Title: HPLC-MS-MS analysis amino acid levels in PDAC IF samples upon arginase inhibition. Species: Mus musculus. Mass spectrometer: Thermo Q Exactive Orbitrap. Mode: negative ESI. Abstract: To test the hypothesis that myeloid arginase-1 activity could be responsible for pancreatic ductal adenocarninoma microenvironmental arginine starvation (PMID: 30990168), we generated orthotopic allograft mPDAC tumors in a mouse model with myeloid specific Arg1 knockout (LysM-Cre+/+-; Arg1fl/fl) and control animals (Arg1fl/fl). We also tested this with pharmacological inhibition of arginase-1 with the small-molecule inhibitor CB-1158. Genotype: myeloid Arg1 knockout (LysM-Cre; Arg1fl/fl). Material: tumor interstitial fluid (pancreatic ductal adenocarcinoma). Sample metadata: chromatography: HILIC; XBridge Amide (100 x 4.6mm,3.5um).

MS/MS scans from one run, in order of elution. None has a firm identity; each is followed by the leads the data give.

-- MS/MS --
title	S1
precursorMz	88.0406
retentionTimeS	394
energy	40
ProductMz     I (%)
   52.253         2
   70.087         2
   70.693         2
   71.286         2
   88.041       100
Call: Best ion formula, uncertain: C3H6NO2-. This scan alone may not settle the call. The spectrum may be mixed.

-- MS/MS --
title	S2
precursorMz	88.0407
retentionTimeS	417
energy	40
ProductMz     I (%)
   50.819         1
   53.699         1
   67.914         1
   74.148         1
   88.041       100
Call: The ion is C3H6NO2-. This scan alone may not settle the call.

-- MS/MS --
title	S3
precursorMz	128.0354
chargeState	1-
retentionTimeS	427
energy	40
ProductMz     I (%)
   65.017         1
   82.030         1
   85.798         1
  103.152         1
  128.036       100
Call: The ion is C5H6NO3-. This scan alone may not settle the call.

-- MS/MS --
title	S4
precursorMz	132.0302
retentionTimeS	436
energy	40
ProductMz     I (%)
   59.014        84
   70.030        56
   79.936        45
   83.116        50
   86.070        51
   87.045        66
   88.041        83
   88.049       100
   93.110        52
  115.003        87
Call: The ion is C4H6NO4-. The spectrum may be mixed.

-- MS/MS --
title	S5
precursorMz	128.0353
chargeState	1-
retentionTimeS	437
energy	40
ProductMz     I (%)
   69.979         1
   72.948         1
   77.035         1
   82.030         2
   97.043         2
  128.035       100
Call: The ion is C5H6NO3-.

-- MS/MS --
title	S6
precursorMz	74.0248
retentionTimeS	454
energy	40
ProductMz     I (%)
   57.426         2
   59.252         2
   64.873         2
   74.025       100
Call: The ion is C2H4NO2-. Possibly formed in the source.

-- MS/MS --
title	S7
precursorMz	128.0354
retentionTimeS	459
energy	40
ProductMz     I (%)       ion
   57.192         1
   63.277         1
   82.030         3 C4H4NO- (loss of CH2O2)
  128.035       100 precursor
Call: The ion is C5H6NO3-. This scan alone may not settle the call. Confidence 0.93.

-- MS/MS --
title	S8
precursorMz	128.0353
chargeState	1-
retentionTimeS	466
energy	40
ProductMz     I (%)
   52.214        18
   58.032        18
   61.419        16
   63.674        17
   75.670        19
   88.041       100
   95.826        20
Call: Best ion formula, uncertain: C5H6NO3-. Some main peaks are unassigned, so the spectrum may be mixed.

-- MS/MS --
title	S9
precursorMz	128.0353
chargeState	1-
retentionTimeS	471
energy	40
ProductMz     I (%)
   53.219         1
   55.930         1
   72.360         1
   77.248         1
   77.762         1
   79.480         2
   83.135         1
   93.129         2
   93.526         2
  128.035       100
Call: Best ion formula, uncertain: C5H6NO3-. This scan alone may not settle the call.

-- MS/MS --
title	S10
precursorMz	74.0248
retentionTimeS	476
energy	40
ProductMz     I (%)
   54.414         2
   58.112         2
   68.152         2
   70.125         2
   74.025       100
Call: The ion is C2H4NO2-. Possibly formed in the source.

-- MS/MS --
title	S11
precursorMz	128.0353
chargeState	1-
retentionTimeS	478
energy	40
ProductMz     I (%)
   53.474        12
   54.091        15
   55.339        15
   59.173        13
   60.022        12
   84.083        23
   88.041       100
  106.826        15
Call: The ion is C5H6NO3-. Confidence 0.92.

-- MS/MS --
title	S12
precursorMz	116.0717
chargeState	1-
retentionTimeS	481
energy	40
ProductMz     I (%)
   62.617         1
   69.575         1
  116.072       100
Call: The ion is C5H10NO2-. This scan alone may not settle the call.

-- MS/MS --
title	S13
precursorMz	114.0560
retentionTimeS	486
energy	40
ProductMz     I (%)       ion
   58.003         1
   66.035         2 C4H4N- (loss of CH4O2)
   86.025         1 C3H4NO2- (loss of C2H4)
  114.056       100 precursor
Call: C5H8NO2-; most likely C5H9NO2 as [M-H]-. No structure assigned. Confidence 0.88.

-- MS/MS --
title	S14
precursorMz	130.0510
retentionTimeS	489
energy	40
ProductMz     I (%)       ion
   85.030        33 C4H5O2- (loss of CH3NO)
   86.033       100
   87.045        70 C4H7O2- (loss of HNCO)
   88.041        47 C3H6NO2- (loss of C2H2O)
   97.868        13
Call: The ion is C5H8NO3-. Confidence 0.97. The spectrum may be mixed.

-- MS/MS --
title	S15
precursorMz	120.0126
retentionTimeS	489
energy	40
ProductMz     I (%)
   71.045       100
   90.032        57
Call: Best ion formula, uncertain: C3H6NO2S-. This scan alone may not settle the call. The spectrum may be mixed.

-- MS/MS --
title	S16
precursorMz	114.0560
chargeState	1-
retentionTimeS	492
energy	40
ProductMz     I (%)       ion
   61.442        13
   66.869        12
   73.030       100 C3H5O2- (loss of C2H3N)
   77.917        13
  101.330        14
  106.293        12
  114.054        16
Call: C5H8NO2-; most likely C5H9NO2 as [M-H]-. No structure assigned. This scan alone may not settle the call. Confidence 0.80.

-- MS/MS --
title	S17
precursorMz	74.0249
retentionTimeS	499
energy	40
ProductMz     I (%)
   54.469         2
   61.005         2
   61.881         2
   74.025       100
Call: The ion is C2H4NO2-. Possibly formed in the source.

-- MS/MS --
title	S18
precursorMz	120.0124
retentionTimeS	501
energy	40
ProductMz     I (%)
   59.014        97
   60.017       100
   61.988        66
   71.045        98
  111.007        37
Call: Best ion formula, uncertain: C3H6NO2S-. The spectrum may be mixed.

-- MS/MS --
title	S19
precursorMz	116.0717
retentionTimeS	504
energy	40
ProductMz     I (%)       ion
   73.030       100 C3H5O2- (loss of C2H5N)
   99.009        10
  116.072        17 precursor
Call: The ion is C5H10NO2-. Likely class: Carboxylic acids and derivatives. Confidence 1.00.

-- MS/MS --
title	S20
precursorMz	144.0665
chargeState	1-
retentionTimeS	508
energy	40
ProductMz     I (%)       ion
   57.034        14 C3H5O- (loss of C3H5NO2)
   59.014        32 C2H3O2- (loss of C4H7NO)
   85.030        30 C4H5O2- (loss of C2H5NO)
  101.024        20 C4H5O3- (loss of C2H5N)
  103.040        25 C4H7O3- (loss of C2H3N)
  129.019       100
Call: C6H10NO3-; most likely C6H11NO3 as [M-H]-. No structure assigned. Likely class: Carboxylic acids and derivatives. Confidence 1.00.

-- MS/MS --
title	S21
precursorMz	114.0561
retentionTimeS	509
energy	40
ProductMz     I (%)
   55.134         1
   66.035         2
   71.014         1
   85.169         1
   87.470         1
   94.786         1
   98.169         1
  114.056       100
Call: C5H8NO2-; most likely C5H9NO2 as [M-H]-. No structure assigned.

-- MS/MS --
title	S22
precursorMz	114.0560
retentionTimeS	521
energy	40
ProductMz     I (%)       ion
   65.886         1
   71.014        14 C3H3O2- (loss of C2H5N)
  114.056       100 precursor
Call: C5H8NO2-; most likely C5H9NO2 as [M-H]-. No structure assigned. This scan alone may not settle the call. Confidence 0.92.
Ranked candidates for C5H9NO2 [M-H]-: 0.25 Proline, O=C(O)C1CCCN1; 0.10 4-methylazetidine-2-carboxylic acid, CC1CC(C(=O)O)N1; 0.07 3-aminocyclobutane-1-carboxylic acid, NC1CC(C(=O)O)C1; 0.04 1-methylazetidine-2-carboxylic acid, CN1CCC1C(=O)O; 0.04 2-(ethenylamino)propanoic acid, C=CNC(C)C(=O)O; 0.50 other

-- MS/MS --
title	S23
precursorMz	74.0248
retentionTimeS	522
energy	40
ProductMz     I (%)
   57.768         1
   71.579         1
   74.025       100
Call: The ion is C2H4NO2-. Possibly formed in the source.

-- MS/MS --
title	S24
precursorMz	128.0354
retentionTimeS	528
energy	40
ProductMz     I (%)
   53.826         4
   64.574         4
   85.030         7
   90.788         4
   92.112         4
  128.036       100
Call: The ion is C5H6NO3-. This ion alone may not settle the call.

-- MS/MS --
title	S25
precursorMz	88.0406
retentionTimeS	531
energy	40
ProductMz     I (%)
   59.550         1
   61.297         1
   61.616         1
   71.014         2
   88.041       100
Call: The ion is C3H6NO2-. Possibly formed in the source.
